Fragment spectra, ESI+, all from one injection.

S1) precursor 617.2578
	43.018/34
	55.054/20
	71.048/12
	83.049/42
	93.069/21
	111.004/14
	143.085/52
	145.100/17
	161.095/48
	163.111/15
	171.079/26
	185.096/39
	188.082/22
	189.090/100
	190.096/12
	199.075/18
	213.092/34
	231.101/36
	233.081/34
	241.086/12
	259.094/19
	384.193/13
Tentatively CC=C(C)C(=O)OC1C(C)=C2C(C1OC(=O)CCC)C(C)(OC(C)=O)CC(OC(=O)CCC)C1(O)C2OC(=O)C1(C)O (C30H42O12, [M+Na]+). This scan alone may not settle the call. Estimated probability 0.66. Eluted at 3.0 min.
Ranked candidates for C30H42O12 [M+Na]+: 66% CC=C(C)C(=O)OC1C(C)=C2C(C1OC(=O)CCC)C(C)(OC(C)=O)CC(OC(=O)CCC)C1(O)C2OC(=O)C1(C)O | 34% not listed
Peaks: 43.018: C2H3O+ | 55.054: C4H7+ | 71.048: C4H7O+ | 83.049: C5H7O+ | 93.069: C7H9+ | 143.085: C11H11+ | 145.100: C11H13+ | 161.095: C11H13O+ | 163.111: C11H15O+ | 171.079: C12H11O+ | 185.096: C13H13O+ | 188.082: C12H12O2+• | 189.090: C12H13O2+ | 199.075: C13H11O2+ | 213.092: C14H13O2+ | 231.101: C14H15O3+ | 233.081: C13H13O4+ | 241.086: C15H13O3+ | 384.193: C23H28O5+•

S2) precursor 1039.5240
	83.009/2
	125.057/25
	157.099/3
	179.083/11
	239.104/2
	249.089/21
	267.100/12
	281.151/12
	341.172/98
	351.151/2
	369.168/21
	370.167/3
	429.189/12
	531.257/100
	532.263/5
Composition C54H80NaO18+; not identified further. Estimated probability 0.93. Eluted at 3.0 min.
Peaks: 125.057: C5H10NaO2+

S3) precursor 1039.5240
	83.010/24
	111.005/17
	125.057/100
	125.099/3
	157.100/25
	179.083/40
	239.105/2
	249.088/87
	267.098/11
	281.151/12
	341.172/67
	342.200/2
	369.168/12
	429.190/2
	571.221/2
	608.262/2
Tentative composition C54H80NaO18+. Estimated probability 0.71. Eluted at 3.0 min.
Peaks: 83.010: C2H4NaO2+ | 111.005: C3H4NaO3+ | 125.057: C5H10NaO2+ | 157.100: C12H13+ | 267.098: C15H16NaO3+ | 281.151: C17H22NaO2+

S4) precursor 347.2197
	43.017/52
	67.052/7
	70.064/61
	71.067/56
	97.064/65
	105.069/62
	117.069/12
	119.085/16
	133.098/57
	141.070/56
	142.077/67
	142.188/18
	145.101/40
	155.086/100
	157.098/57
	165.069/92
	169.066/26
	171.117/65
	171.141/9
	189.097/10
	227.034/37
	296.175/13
Fragments with one fitting formula: 171.117 C13H15+, 155.086 C12H11+, 145.101 C11H13+, 141.070 C11H9+, 119.085 C9H11+, 117.069 C9H9+, 70.064 C4H8N+, 43.017 C2H3O+. Eluted at 3.0 min.

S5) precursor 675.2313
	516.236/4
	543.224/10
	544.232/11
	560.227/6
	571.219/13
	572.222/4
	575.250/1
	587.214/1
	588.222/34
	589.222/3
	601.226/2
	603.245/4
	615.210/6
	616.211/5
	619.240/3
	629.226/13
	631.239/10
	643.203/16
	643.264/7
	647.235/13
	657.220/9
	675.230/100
Candidate ion formulas, none certain: C33H39O15+ (95% of fragment height). Top candidate: [M+H]+ of C33H38O15. Assuming C33H39O15+: peaks explained: 657.220 C33H37O14+, 647.235 C32H39O14+, 643.203 C32H35O14+, 631.239 C32H39O13+, 629.226 C32H37O13+, 619.240 C31H39O13+, 615.210 C31H35O13+, 603.245 C31H39O12+, 601.226 C31H37O12+, 589.222 C30H37O12+, 587.214 C30H35O12+, 575.250 C30H39O11+, 571.219 C30H35O11+, 543.224 C29H35O10+. Losses from the precursor: CO to 647.235, CH4O to 643.203, CO2 to 631.239, CH2O2 to 629.226. Eluted at 3.1 min.

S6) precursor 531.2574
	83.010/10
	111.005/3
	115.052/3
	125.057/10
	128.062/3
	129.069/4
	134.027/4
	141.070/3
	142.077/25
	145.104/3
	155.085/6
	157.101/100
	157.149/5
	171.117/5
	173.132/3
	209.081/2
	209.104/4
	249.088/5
Likely formula C27H40O9 ([M+Na]+, ion C27H40NaO9+). Another ion of the same compound would help confirm this. Estimated probability 0.82. Eluted at 3.1 min.
Peaks: 83.010: C2H4NaO2+ | 125.057: C5H10NaO2+ | 129.069: C10H9+ | 142.077: C11H10+• | 155.085: C12H11+ | 157.101: C12H13+ | 171.117: C13H15+ | 249.088: C15H14NaO2+

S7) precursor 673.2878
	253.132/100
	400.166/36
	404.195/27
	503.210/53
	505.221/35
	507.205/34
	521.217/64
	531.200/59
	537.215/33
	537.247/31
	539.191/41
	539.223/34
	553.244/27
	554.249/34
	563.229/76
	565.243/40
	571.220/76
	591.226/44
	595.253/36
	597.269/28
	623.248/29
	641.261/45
Likely formula C36H40N4O9 ([M+H]+, ion C36H41N4O9+). This scan alone may not settle the call. Estimated probability 0.91. Eluted at 3.1 min.
Peaks: 253.132: C16H17N2O+ | 404.195: C24H26N3O3+ | 503.210: C24H31N4O8+ | 531.200: C31H31O8+ | 537.215: C31H29N4O5+ | 539.223: C30H35O9+ | 571.220: C31H31N4O7+ | 591.226: C34H31N4O6+ | 595.253: C34H35N4O6+ | 597.269: C34H37N4O6+ | 623.248: C35H35N4O7+ | 641.261: C35H37N4O8+

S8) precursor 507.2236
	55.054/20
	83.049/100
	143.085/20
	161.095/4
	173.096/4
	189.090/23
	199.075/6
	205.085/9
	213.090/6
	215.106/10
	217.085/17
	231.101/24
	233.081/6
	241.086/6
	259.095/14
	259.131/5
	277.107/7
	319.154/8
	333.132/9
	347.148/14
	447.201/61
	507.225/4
Tentative composition C26H35O10+. Estimated probability 0.64. Eluted at 3.1 min.
Peaks: 55.054: C4H7+ | 83.049: C5H7O+ | 143.085: C11H11+ | 161.095: C11H13O+ | 189.090: C12H13O2+ | 199.075: C13H11O2+ | 205.085: C12H13O3+ | 213.090: C14H13O2+ | 215.106: C14H15O2+ | 217.085: C13H13O3+ | 231.101: C14H15O3+ | 233.081: C13H13O4+ | 241.086: C15H13O3+ | 259.095: C15H15O4+ | 259.131: C16H19O3+ | 277.107: C15H17O5+ | 319.154: C18H23O5+ | 333.132: C18H21O6+ | 347.148: C19H23O6+ | 447.201: C24H31O8+ | 507.225: C26H35O10+ precursor

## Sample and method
Sample origin: Thapsia garganica
Preparation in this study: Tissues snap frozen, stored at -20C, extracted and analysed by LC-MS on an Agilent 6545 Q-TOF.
Title: Thapsia Chemical Defense
Keywords: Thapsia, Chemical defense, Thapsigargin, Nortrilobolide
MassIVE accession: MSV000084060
